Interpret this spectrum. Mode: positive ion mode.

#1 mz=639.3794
• 133.0854|0.03
• 136.1324|0.03
• 147.0965|0.04
• 166.0878|0.04
• 243.1005|0.03
• 243.1470|0.03
• 253.2794|0.05
• 263.1830|0.03
• 318.7047|0.03
• 341.3492|0.06
• 345.2594|0.03
• 358.7882|0.03
• 503.8280|0.03
• 515.3781|0.04
• 538.4355|0.04
• 555.4593|0.03
• 556.4615|0.05
• 559.4195|1.00 = C29H60NaO8+ loss of SO3
• 560.4186|0.41
• 561.4205|0.09
• 625.5166|0.05
• 628.9482|0.07
• 629.4523|0.08
• 629.9526|0.04
• 631.4343|0.07
• 631.9355|0.03
• 637.4700|0.13
Which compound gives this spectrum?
Ion formula probably C29H60NaO11S+. A better scan would help confirm this. Confidence 0.66. tR 8.2 min.
Ranked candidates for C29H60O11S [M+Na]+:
CCCCCCCCCCCCCCCOCCOCCOCCOCCOCCOCCOCCOS(=O)(=O)O (in silico) 0.13
not listed 0.87

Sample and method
Organism: Homo sapiens
Mass spectrometer: maXis
Study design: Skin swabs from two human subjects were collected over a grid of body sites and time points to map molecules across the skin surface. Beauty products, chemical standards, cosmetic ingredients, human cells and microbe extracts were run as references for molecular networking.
This injection: material: skin swab
Study: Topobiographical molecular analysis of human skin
